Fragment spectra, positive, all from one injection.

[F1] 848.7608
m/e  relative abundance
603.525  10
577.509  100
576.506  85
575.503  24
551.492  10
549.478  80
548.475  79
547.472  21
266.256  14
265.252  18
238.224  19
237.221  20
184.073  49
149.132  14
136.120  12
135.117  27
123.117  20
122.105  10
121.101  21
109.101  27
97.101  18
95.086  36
Low-mass fragments fit 149.132 C11H17+, 135.117 C10H15+, 123.117 C9H15+, 121.101 C9H13+, 109.101 C8H13+, 97.101 C7H13+, 95.086 C7H11+. Formula: undetermined. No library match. Elutes at 69.0 min.

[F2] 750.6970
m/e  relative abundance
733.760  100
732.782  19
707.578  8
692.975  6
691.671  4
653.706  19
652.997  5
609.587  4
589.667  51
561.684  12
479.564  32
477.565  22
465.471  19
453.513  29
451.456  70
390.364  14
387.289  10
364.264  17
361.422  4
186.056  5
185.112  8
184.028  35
Tentative composition C47H92NO5+. A better scan would help confirm this. Elutes at 68.6 min.

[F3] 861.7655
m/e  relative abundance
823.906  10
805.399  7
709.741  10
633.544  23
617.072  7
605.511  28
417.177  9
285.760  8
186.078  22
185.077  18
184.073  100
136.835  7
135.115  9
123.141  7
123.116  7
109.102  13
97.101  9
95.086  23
Low-mass fragments fit 109.102 C8H13+, 97.101 C7H13+, 95.086 C7H11+. Formula: undetermined. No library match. Elutes at 68.9 min.

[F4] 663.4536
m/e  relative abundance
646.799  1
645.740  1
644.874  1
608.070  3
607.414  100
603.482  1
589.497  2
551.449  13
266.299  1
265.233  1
The ion is C42H64O4P+. A better scan would help confirm this. Elutes at 68.8 min.

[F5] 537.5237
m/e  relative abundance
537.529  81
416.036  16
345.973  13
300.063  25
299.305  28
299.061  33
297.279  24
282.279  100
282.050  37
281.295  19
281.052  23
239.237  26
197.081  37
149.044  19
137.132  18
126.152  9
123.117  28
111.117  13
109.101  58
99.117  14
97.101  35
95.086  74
Low-mass fragments fit 137.132 C10H17+, 123.117 C9H15+, 111.117 C8H15+, 109.101 C8H13+, 99.117 C7H15+, 97.101 C7H13+, 95.086 C7H11+. Formula: undetermined. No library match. Elutes at 68.6 min.

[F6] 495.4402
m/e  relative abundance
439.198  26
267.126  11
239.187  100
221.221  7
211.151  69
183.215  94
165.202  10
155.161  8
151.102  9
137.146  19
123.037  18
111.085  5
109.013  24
The ion is C31H59O4+. A better scan would help confirm this. Elutes at 69.0 min.

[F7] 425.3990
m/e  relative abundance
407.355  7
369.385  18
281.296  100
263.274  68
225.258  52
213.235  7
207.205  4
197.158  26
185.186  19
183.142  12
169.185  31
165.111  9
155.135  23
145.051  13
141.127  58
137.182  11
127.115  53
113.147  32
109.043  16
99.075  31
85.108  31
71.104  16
Tentative composition C27H53O3+. Some main peaks are unassigned, so the spectrum may be mixed. Elutes at 68.6 min.

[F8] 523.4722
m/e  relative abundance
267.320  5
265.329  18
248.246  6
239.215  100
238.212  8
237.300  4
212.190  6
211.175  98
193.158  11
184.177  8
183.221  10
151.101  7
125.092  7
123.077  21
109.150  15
The ion is C33H63O4+. A better scan would help confirm this. Elutes at 68.9 min.

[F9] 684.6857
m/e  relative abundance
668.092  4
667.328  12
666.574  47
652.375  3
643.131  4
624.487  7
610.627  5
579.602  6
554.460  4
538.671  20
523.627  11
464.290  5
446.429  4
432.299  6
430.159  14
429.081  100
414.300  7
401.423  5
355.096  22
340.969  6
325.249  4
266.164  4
Likely siloxane background ion. A better scan would help confirm this. Elutes at 68.8 min.

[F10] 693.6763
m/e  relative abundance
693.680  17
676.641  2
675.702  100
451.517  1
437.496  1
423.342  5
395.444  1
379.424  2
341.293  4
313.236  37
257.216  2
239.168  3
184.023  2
Tentative composition C45H89O4+. A better scan would help confirm this. Some main peaks are unassigned, so the spectrum may be mixed. Elutes at 68.5 min.

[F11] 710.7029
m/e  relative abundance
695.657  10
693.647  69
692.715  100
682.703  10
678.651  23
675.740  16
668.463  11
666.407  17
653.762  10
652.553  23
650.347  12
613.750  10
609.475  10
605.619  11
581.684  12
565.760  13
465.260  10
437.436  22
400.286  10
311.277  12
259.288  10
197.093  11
Tentative composition C45H92NO4+. A better scan would help confirm this. Elutes at 68.7 min.

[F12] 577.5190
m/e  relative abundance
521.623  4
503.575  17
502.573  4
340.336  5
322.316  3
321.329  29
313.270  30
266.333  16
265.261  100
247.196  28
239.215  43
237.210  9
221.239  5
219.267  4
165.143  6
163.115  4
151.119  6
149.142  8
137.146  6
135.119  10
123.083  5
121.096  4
Tentative composition C37H69O4+. Elutes at 68.9 min.

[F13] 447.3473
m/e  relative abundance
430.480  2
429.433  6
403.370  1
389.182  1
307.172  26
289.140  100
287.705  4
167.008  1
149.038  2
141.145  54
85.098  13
Tentative composition C28H47O4+. Some main peaks are unassigned, so the spectrum may be mixed. Elutes at 68.5 min.

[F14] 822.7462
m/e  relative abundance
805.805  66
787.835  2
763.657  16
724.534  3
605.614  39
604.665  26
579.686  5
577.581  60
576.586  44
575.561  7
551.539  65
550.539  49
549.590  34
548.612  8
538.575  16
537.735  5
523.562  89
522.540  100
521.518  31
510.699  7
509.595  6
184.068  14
Tentative composition C51H98NO6+. What was isolated is the M+2 isotope of that ion. Elutes at 68.9 min.

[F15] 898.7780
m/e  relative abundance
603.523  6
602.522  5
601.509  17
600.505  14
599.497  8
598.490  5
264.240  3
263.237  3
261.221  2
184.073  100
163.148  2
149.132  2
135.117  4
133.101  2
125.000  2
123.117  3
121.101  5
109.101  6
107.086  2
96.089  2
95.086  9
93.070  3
Low-mass fragments fit 109.101 C8H13+, 95.086 C7H11+. Formula: undetermined. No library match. Elutes at 68.7 min.

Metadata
Species: Homo sapiens
Acquired on: LTQ Orbitrap Velos
Extract: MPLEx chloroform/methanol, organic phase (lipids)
Strain: Calu-3
Method: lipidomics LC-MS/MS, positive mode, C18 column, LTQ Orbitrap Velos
Treatment: mock infection
Time: 12 h
Material: cultured lung cells, lipid extract
Project: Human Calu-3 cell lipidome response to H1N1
Keywords: omics, lipidomics, H7N9
Repository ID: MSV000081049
